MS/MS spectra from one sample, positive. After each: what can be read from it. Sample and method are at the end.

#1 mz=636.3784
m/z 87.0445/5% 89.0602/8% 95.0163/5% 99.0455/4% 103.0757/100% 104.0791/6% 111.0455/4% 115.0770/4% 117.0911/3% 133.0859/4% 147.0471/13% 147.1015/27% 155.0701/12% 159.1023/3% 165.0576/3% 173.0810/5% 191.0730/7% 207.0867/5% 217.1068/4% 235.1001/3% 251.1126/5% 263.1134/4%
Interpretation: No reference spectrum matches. Formula: undetermined. By mass alone: 89.0602 C4H9O2+, 87.0445 C4H7O2+. Retention 5.0 min.

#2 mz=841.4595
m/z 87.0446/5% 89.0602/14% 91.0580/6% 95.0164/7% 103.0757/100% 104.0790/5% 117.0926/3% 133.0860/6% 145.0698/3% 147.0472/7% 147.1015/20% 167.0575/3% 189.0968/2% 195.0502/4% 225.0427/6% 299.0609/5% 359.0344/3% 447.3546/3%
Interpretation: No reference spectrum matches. Formula: undetermined. By mass alone: 89.0602 C4H9O2+, 87.0446 C4H7O2+. Retention 10.4 min.

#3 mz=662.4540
m/z 85.1017/30%(C6H13+) 87.0445/24%(C4H7O2+) 89.0602/81%(C4H9O2+) 91.0585/9% 95.0163/11% 103.0757/100%(C5H11O2+) 121.0649/31%(C8H9O+) 133.0859/57% 147.0490/14% 147.0805/16%(C10H11O+) 147.1035/20% 155.0701/14% 165.0908/17%(C10H13O2+) 177.1123/16%(C8H17O4+) 205.1069/14%(C9H17O5+) 219.0797/12%(C16H11O+) 247.2053/33%(C17H27O+) 291.2315/42%(C19H31O2+) 292.2346/8% 359.0280/38% 447.3451/8% 662.4468/26%(precursor)
Interpretation: [M+NH4]+ of C34H60O11; a weak lead is CCCCCCCCCc1ccc(OCCOCCOCCOCCOCCOCCOCCOCCOCCC(=O)O)cc1 or something close to it. Estimated probability 0.51. Retention 7.2 min.
Candidates for C34H60O11 [M+NH4]+, with the chance of each: CCCCCCCCCc1ccc(OCCOCCOCCOCCOCCOCCOCCOCCOCCC(=O)O)cc1 (0.07); CCCCCCCCCc1ccc(OCCOCCOCCOCCOCCOCCOCCOCCOCC(=O)OC)cc1 (0.04); none of these (0.89)

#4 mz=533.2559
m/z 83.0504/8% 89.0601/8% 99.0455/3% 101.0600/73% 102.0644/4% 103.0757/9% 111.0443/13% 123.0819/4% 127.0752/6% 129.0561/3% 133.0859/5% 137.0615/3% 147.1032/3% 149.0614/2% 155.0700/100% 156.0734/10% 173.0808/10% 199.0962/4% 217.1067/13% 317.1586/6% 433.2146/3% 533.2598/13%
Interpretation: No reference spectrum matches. Formula: undetermined. By mass alone: 89.0601 C4H9O2+, 83.0504 C5H7O+. Retention 5.6 min.

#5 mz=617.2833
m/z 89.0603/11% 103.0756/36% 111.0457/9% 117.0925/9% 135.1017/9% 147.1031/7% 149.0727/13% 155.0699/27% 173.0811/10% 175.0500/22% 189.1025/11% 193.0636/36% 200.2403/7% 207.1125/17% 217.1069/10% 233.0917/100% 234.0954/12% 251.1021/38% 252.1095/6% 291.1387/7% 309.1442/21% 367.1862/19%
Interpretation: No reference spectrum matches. Formula: undetermined. By mass alone: 135.1017 C6H15O3+, 117.0925 C6H13O2+, 89.0603 C4H9O2+. Retention 5.4 min.

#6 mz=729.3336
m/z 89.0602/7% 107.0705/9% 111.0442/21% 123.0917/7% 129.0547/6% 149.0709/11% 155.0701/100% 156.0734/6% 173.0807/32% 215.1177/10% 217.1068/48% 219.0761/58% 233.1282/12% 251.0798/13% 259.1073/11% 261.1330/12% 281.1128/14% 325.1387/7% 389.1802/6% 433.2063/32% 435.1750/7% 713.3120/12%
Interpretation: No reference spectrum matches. Formula: undetermined. By mass alone: 123.0917 C7H11N2+, 107.0705 C4H11O3+, 89.0602 C4H9O2+. Retention 4.8 min.

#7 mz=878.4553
m/z 87.0454/4%(C4H7O2+) 89.0602/13%(C4H9O2+) 91.0578/6% 95.0163/8% 103.0757/100%(C5H11O2+) 104.0802/5% 133.0863/7% 145.0697/3% 147.0474/10% 147.1014/21%(C7H15O3+) 167.0577/4% 191.0750/2% 195.0533/3% 225.0428/6% 227.0235/2% 299.0610/6%(C9H15O11+) 447.3534/3%
Interpretation: Best ion formula, uncertain: C38H72NO21+. Estimated probability 0.55. Retention 10.5 min.

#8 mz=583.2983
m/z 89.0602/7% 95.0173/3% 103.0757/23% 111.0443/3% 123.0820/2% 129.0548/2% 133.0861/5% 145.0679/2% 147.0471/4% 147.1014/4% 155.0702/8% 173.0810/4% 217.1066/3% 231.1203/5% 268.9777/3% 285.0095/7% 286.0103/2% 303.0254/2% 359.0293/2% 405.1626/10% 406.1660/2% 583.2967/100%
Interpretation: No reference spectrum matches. Formula: undetermined. By mass alone: 89.0602 C4H9O2+. Commonly read as 89.0602 (polyethylene glycol unit), though other structures fit. Retention 6.2 min.

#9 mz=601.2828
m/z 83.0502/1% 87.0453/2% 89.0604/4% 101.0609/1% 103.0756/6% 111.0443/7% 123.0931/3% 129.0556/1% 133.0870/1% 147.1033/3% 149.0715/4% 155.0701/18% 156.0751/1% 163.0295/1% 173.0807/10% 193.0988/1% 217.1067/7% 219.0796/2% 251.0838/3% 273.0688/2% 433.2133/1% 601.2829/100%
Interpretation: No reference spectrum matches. Formula: undetermined. By mass alone: 123.0931 C7H11N2+, 101.0609 C5H9O2+, 89.0604 C4H9O2+, 87.0453 C4H7O2+, 83.0502 C5H7O+. Commonly read as 89.0604 (polyethylene glycol unit), though other structures fit. Retention 5.1 min.

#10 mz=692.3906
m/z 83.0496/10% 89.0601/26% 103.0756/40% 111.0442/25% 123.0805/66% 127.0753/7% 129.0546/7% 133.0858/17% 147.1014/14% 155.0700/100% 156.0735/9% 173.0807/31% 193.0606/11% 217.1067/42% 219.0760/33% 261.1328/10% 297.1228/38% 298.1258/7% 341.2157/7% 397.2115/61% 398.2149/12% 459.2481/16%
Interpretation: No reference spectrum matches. Formula: undetermined. By mass alone: 89.0601 C4H9O2+. Commonly read as 89.0601 (polyethylene glycol unit), though other structures fit. Retention 6.1 min.

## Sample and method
Source: Homo sapiens
Acquired on: Q Exactive
Preparation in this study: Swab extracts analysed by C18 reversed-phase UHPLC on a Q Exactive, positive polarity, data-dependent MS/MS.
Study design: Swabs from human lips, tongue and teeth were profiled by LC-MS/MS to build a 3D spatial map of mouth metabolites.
Material: mouth swab
Method: C18 RP-UHPLC, Q Exactive, positive mode
Dataset: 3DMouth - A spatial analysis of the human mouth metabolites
Keywords: Human, Swab, Mouth, Teeth
